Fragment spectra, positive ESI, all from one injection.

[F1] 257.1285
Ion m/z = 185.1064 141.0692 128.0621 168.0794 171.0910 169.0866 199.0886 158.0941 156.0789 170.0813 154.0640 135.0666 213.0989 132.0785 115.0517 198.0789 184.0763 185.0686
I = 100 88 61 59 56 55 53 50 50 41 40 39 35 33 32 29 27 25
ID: Low-mass fragments fit 171.0910 C11H11N2+, 141.0692 C11H9+. No formula scored well. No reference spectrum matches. tR 374 s.

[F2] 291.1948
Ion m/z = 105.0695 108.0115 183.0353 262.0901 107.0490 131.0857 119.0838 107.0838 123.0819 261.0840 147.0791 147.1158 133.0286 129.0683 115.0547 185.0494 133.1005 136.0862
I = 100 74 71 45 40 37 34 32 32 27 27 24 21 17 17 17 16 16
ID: Ion formula C18H27O3+; adduct and structure open. Much of the strong signal is not assigned to this ion. tR 374 s.

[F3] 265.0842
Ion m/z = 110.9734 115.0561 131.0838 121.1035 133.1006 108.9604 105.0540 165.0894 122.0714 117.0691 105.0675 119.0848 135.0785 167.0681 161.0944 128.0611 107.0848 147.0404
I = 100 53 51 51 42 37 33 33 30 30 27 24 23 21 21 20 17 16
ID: Low-mass fragments fit 119.0848 C9H11+, 117.0691 C9H9+, 107.0848 C8H11+, 105.0540 C4H9O3+. No formula scored well. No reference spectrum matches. tR 377 s.

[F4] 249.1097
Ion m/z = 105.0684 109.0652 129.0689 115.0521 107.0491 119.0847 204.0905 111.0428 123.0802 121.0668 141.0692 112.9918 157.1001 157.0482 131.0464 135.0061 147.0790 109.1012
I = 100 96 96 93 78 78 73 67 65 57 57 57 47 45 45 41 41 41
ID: Low-mass fragments fit 157.1001 C12H13+, 141.0692 C11H9+, 129.0689 C10H9+, 123.0802 C8H11O+, 119.0847 C9H11+, 109.1012 C8H13+, 107.0491 C7H7O+. No formula scored well. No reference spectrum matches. tR 377 s.

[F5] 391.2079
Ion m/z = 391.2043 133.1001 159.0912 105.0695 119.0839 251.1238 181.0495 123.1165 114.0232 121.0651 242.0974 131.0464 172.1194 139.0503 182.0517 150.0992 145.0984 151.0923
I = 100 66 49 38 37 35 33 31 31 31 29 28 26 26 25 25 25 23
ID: Low-mass fragments fit 159.0912 C10H11N2+, 123.1165 C9H15+, 105.0695 C8H9+. Often a marker: 159.0912 (tryptophan immonium); isomers are possible. No formula scored well. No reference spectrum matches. tR 378 s.

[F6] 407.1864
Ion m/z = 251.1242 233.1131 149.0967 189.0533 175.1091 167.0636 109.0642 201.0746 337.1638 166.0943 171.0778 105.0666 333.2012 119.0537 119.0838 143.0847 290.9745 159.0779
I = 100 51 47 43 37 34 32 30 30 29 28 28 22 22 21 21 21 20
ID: Low-mass fragments fit 143.0847 C11H11+, 109.0642 C7H9O+. No formula scored well. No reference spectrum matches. tR 379 s.

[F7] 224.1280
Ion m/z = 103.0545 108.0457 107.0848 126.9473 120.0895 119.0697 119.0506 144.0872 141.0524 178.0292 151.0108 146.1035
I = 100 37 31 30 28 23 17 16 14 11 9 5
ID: Low-mass fragments fit 119.0697 C5H11O3+, 107.0848 C8H11+. No formula scored well. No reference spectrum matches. tR 379 s.

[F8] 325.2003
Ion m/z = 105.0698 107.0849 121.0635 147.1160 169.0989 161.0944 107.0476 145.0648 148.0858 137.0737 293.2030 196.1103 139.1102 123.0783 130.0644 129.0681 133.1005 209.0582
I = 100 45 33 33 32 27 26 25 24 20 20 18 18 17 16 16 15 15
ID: Tentative composition C18H29O5+. tR 380 s.
Annotated peaks: m/z 161.0944 C11H13O+; m/z 147.1160 C11H15+; m/z 145.0648 C10H9O+; m/z 139.1102 C9H15O+; m/z 121.0635 C8H9O+; m/z 107.0849 C8H11+; m/z 107.0476 C7H7O+; m/z 105.0698 C8H9+

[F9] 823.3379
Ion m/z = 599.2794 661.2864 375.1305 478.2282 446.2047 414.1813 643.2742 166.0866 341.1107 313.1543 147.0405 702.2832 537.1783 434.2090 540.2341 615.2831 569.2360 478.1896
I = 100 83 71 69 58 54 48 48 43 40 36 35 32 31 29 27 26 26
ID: Tentative composition C41H51N4O14+. Class: Tetrapyrroles and derivatives. tR 381 s.
Annotated peaks: m/z 702.2832 C34H44N3O13+; m/z 661.2864 C40H41N2O7+; m/z 643.2742 C35H39N4O8+; m/z 599.2794 C28H43N2O12+; m/z 537.1783 C23H29N4O11+; m/z 478.2282 C24H34N2O8+•; m/z 478.1896 C20H32NO12+; m/z 446.2047 C26H28N3O4+; m/z 434.2090 C30H28NO2+; m/z 375.1305 C19H21NO7+•; m/z 341.1107 C18H17N2O5+; m/z 313.1543 C18H21N2O3+

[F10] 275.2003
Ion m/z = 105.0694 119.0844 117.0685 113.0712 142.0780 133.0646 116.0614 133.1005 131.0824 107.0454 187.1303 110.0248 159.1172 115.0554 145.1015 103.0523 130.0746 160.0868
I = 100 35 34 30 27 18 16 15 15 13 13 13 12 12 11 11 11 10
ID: Low-mass fragments fit 119.0844 C9H11+, 105.0694 C8H9+. No formula scored well. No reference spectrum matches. tR 382 s.

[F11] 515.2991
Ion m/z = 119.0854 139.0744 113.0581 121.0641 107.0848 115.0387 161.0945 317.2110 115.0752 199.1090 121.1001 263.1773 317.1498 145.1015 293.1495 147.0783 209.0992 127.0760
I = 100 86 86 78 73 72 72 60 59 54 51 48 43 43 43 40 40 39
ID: Ion formula C30H43O7+; adduct and structure open. tR 383 s.

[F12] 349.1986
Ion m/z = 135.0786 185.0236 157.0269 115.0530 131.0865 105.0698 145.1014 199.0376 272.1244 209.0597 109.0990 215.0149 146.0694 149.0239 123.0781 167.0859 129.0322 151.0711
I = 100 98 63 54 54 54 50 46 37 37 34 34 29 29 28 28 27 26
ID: Low-mass fragments fit 115.0530 C9H7+, 105.0698 C8H9+. No formula scored well. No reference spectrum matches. tR 384 s.

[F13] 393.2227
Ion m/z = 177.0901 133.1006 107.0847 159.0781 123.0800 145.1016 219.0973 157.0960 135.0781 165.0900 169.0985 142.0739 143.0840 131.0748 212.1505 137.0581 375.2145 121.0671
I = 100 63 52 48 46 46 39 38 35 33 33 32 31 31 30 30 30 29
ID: Low-mass fragments fit 157.0960 C7H13N2O2+, 123.0800 C8H11O+, 107.0847 C8H11+. No formula scored well. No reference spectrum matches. tR 384 s.

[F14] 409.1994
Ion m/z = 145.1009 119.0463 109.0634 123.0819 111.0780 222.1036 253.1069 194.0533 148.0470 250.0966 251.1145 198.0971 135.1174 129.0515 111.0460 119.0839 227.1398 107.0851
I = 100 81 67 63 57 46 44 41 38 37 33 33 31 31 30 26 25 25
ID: Tentative composition C25H29O5+. Much of the strong signal is not assigned to this ion. tR 384 s.

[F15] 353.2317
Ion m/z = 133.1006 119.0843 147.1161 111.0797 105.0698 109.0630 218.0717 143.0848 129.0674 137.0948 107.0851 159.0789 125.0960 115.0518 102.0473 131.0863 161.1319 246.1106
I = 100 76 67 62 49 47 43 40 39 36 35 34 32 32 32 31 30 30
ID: C20H33O5+; most likely C20H32O5 as [M+H]+. No structure assigned. tR 386 s.
Annotated peaks: m/z 161.1319 C12H17+; m/z 159.0789 C11H11O+; m/z 147.1161 C11H15+; m/z 143.0848 C11H11+; m/z 137.0948 C9H13O+; m/z 125.0960 C8H13O+; m/z 119.0843 C9H11+; m/z 111.0797 C7H11O+; m/z 107.0851 C8H11+; m/z 105.0698 C8H9+

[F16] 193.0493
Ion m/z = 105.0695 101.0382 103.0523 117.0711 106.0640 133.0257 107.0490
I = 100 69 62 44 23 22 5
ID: Tentative composition C10H9O4+. tR 389 s.
Annotated peaks: m/z 107.0490 C7H7O+ loss of C3H2O3; m/z 105.0695 C8H9+ loss of C2O4; m/z 101.0382 C8H5+ loss of C2H4O4

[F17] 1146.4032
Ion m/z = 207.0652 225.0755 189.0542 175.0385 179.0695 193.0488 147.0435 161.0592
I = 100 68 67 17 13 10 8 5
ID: C54H68NO26+; most likely C27H32O13 as [2M+NH4]+. No structure assigned. This ion alone may not settle the call. tR 394 s.
Annotated peaks: m/z 225.0755 C11H13O5+; m/z 193.0488 C10H9O4+; m/z 189.0542 C11H9O3+; m/z 179.0695 C10H11O3+; m/z 175.0385 C10H7O3+; m/z 161.0592 C10H9O2+; m/z 147.0435 C9H7O2+

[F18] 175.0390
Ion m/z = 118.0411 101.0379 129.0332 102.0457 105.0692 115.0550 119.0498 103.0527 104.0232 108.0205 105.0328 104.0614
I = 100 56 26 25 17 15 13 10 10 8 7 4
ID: Tentative composition C10H7O3+. This scan alone may not settle the call. tR 396 s.
Annotated peaks: m/z 129.0332 C9H5O+ loss of CH2O2; m/z 118.0411 C8H6O+•; m/z 105.0328 C7H5O+ loss of C3H2O2; m/z 102.0457 C8H6+•; m/z 101.0379 C8H5+ loss of C2H2O3

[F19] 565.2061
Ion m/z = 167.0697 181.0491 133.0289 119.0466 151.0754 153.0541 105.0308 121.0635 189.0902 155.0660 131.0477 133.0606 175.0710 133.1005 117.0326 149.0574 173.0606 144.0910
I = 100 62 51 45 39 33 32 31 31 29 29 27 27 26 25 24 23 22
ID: Low-mass fragments fit 167.0697 C9H11O3+, 153.0541 C8H9O3+. No formula scored well. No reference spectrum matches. tR 403 s.

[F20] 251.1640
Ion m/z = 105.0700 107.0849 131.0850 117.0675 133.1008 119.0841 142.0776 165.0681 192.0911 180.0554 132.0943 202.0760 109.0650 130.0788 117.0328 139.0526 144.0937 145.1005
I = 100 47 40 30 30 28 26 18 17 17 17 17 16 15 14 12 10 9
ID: Ion formula C15H23O3+; adduct and structure open. This scan alone may not settle the call. tR 403 s.
Annotated peaks: m/z 145.1005 C11H13+; m/z 131.0850 C10H11+; m/z 119.0841 C9H11+; m/z 117.0328 C8H5O+; m/z 109.0650 C7H9O+; m/z 107.0849 C8H11+; m/z 105.0700 C8H9+

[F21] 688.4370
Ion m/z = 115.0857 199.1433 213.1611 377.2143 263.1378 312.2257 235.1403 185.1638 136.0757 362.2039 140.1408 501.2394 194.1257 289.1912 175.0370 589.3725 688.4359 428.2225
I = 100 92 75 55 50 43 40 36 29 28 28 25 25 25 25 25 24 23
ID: Tentative composition C35H58N7O7+. tR 404 s.
Annotated peaks: m/z 688.4359 precursor; m/z 589.3725 C33H47N7O3+•; m/z 428.2225 C17H30N7O6+; m/z 312.2257 C16H30N3O3+; m/z 263.1378 C14H19N2O3+; m/z 199.1433 C10H19N2O2+; m/z 185.1638 C10H21N2O+; m/z 175.0370 C8H5N3O2+•; m/z 136.0757 C8H10NO+; m/z 115.0857 C5H11N2O+

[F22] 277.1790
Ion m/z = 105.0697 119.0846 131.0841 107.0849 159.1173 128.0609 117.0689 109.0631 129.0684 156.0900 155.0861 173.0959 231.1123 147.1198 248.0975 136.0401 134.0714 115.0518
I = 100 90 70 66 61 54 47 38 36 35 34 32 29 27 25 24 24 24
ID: C17H25O3+; most likely C17H24O3 as [M+H]+. No structure assigned. Class: Prenol lipids. tR 404 s.
Ranked candidates for C17H24O3 [M+H]+: C=C1CCC=C(C)C(=O)C(OC(C)=O)C2C1CC2(C)C, p=20%; 12-deoxytrichodermin, C=C1C2CC(OC(C)=O)C1(C)C1(C)CCC(C)=CC1O2, p=4%; other, p=76%
Annotated peaks: m/z 173.0959 C12H13O+; m/z 134.0714 C9H10O+•; m/z 131.0841 C10H11+; m/z 129.0684 C10H9+; m/z 128.0609 C10H8+•; m/z 119.0846 C9H11+; m/z 117.0689 C9H9+; m/z 107.0849 C8H11+; m/z 105.0697 C8H9+

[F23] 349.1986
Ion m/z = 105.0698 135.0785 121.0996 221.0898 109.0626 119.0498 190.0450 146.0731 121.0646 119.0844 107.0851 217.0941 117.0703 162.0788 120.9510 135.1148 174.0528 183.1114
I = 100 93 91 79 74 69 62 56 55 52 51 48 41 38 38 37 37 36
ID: Low-mass fragments fit 121.0646 C8H9O+, 119.0844 C9H11+, 107.0851 C8H11+, 105.0698 C8H9+. No formula scored well. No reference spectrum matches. tR 406 s.

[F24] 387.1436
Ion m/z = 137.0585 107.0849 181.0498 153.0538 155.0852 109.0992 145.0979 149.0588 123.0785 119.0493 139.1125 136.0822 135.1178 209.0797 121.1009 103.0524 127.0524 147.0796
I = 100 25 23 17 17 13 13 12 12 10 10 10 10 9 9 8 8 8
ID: Low-mass fragments fit 155.0852 C12H11+, 153.0538 C8H9O3+, 107.0849 C8H11+. No formula scored well. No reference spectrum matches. tR 408 s.

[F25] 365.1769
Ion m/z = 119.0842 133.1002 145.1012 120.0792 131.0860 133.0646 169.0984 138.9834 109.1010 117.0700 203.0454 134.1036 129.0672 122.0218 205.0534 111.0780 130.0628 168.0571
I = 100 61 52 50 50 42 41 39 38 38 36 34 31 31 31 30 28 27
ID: Low-mass fragments fit 109.1010 C8H13+. No formula scored well. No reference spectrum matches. tR 408 s.

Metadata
Sample origin: Oldenlandia diffusa
Instrument: 6545 Q-TOF LC/MS
Preparation in this study: 50% ethanol extract; LC-Q-TOF (Agilent 6545), positive ion mode, data-dependent acquisition.
Extract: 50% ethanol
Material: herbal medicine (traditional Chinese medicine) extract
Dataset: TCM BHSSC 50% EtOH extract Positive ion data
